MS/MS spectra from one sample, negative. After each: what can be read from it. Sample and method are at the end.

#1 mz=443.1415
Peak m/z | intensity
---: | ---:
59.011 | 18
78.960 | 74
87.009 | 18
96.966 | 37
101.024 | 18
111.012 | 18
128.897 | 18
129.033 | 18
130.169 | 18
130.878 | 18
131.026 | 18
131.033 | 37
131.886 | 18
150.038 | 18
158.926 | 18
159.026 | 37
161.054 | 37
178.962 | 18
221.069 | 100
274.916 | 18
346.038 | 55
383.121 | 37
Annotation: The ion at 221.069 would be the monomer if this is a proton-bound dimer. Precursor loses C2H4O2 to 383.121. By mass alone: 101.024 C4H5O3-, 87.009 C3H3O3-. RT 512 s.

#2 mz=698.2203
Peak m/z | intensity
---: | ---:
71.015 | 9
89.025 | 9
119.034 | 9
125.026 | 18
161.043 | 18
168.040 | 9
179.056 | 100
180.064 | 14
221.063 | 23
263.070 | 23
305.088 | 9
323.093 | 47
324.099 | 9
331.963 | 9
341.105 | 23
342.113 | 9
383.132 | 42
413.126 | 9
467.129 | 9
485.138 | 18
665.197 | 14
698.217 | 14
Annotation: By mass alone: 168.040 C6H6N3O3-, 89.025 C3H5O3-. RT 513 s.

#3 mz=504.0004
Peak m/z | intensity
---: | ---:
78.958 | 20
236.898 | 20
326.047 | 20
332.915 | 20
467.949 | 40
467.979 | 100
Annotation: Reads as inorganic or metal-containing ion. The spectrum may be mixed. RT 515 s.

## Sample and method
Sample origin: Homo sapiens
Instrument: ABI Sciex 6600 TripleTOF
Study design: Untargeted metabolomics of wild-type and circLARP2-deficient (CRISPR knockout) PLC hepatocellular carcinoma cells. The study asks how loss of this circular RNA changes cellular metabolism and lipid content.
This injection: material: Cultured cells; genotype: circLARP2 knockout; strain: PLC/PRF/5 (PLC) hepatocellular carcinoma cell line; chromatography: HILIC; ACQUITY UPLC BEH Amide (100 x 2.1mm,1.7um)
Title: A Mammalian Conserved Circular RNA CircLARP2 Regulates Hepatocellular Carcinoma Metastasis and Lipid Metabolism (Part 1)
